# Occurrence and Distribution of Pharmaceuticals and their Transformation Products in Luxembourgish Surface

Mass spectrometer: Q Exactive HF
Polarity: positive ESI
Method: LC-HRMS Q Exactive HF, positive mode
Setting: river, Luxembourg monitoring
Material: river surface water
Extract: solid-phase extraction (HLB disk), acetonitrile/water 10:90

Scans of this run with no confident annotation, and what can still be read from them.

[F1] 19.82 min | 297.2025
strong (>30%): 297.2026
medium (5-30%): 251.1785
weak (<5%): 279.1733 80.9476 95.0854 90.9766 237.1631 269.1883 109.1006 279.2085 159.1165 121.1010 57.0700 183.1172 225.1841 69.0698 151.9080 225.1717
Fragments with one fitting formula: 95.0854 C7H11+, 69.0698 C5H9+, 57.0700 C4H9+.

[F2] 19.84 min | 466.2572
strong (>30%): 105.0697 [C8H9+]
medium (5-30%): 177.0907 [C11H13O2+] 103.0388 [C4H7O3+] 241.1062 [C12H17O5+] 161.0956 [C11H13O+] 149.0958 [C10H13O+] 162.0993 133.0644 [C9H9O+] 147.0801 [C10H11O+]
weak (<5%): 163.1018 195.1011 251.1422 223.0960 135.0803 59.0492 466.2614 [C28H36NO5+ (precursor)] 191.1060
Likely formula C28H32O5 ([M+NH4]+, ion C28H36NO5+).

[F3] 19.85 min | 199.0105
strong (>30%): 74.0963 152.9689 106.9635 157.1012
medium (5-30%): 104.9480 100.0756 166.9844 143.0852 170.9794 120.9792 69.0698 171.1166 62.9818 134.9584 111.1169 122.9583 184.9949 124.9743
Reads as nickel adduct ion (NiC4H13O5+).

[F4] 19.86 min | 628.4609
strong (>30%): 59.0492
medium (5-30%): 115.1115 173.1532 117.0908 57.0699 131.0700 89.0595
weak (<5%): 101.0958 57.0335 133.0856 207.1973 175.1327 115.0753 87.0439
Ranked ion formulas (unconfirmed): C31H66NO11+ (score 0.28, explains 100%). Fragments with one fitting formula: 89.0595 C4H9O2+, 59.0492 C3H7O+, 57.0699 C4H9+.

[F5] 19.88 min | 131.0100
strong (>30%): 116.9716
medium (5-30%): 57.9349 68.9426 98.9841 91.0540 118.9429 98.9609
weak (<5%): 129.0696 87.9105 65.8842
Reads as inorganic or metal-containing ion.

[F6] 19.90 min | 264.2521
strong (>30%): 58.0652
medium (5-30%): 107.0702 [C4H11O3+ (loss of C10H23N)] 89.0596
weak (<5%): 71.0854 [C5H11+ (loss of C9H23NO3)] 90.9765 57.0700 252.1887 111.9103 70.9487
Best ion formula, uncertain: C14H34NO3+. This ion alone may not settle the call.

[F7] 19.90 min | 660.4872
strong (>30%): 89.0595 [C4H9O2+] 133.0856 [C6H13O3+]
medium (5-30%): 85.1010 [C6H13+] 71.0854 [C5H11+] 59.0492 [C3H7O+] 57.0699 [C4H9+] 87.0439 [C4H7O2+] 177.1116 [C8H17O4+] 117.0908 [C6H13O2+] 73.0646 [C4H9O+] 73.0283 [C3H5O2+]
weak (<5%): 145.1220 [C8H17O2+] 141.1635 [C10H21+] 131.0699 103.0752 83.0854 101.0597 57.0336
Tentatively CCCCCCCCCCOCCOCCOCCOCCOCCOCCOCCOCCOCCOCCOCCO or a related isomer (C32H66O12, [M+NH4]+). Class: Organooxygen compounds.
Ranked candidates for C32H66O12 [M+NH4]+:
- CCCCCCCCCCOCCOCCOCCOCCOCCOCCOCCOCCOCCOCCOCCO 59%
- something else 41%

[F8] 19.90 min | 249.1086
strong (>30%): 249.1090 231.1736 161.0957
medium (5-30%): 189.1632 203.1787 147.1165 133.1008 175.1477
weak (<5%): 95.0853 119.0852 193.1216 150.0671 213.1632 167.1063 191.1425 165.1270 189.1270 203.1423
Fragments with one fitting formula: 147.1165 C11H15+, 133.1008 C10H13+, 119.0852 C9H11+, 95.0853 C7H11+.

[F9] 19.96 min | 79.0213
strong (>30%): 79.0211 [C2H7OS+ (precursor)] 63.9977
medium (5-30%): 61.0107 [C2H5S+ (loss of H2O)]
weak (<5%): 62.0185 62.9900 [CH3OS+ (loss of CH4)]
Dimethyl sulfoxide, C[S+](C)[O-]; C2H6OS, [M+H]+. No standard was run.
Ranked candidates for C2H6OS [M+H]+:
- Dimethyl sulfoxide, C[S+](C)[O-] 90%
- something else 10%

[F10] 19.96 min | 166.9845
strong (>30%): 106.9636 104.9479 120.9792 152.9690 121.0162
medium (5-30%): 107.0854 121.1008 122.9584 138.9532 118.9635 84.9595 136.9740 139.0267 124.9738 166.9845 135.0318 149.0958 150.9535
Reads as inorganic or metal-containing ion.

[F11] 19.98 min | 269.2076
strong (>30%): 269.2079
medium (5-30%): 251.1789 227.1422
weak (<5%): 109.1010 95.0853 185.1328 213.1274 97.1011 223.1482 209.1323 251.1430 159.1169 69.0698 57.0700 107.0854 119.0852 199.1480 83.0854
Best ion formula, uncertain: C14H30NaO3+. This ion alone may not settle the call.

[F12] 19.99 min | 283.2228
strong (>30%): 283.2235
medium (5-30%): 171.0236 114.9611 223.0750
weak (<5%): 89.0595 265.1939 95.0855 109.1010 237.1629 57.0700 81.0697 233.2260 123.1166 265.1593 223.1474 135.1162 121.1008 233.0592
Fragments with one fitting formula: 89.0595 C4H9O2+, 81.0697 C6H9+, 57.0700 C4H9+. Often a marker: 89.0595 (polyethylene glycol unit); isomers are possible.

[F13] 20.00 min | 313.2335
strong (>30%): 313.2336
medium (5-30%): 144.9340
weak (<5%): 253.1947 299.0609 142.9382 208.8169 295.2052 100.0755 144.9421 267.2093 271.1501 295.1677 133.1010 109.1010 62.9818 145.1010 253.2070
Best ion formula, uncertain: C16H34NaO4+. This ion alone may not settle the call.

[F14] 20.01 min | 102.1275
strong (>30%): 102.1275 [C6H16N+ (precursor)]
medium (5-30%): 74.0963 [C4H12N+ (loss of C2H4)] 74.0599 58.0652 [C3H8N+ (loss of C3H8)]
weak (<5%): 72.0807 [C4H10N+ (loss of C2H6)] 56.0496 85.0282
[M+H]+ of C6H15N; best candidate, uncertain: Triethylamine, CCN(CC)CC. Class: Organonitrogen compounds.
Ranked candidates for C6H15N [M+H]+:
- Triethylamine, CCN(CC)CC 54%
- something else 46%

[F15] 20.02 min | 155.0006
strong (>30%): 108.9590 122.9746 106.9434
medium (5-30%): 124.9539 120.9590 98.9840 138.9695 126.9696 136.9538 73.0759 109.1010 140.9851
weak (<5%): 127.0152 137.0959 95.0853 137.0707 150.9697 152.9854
Mass differences fit C2H4 to 126.9696, CH4O to 122.9746, C2H6O to 108.9590.
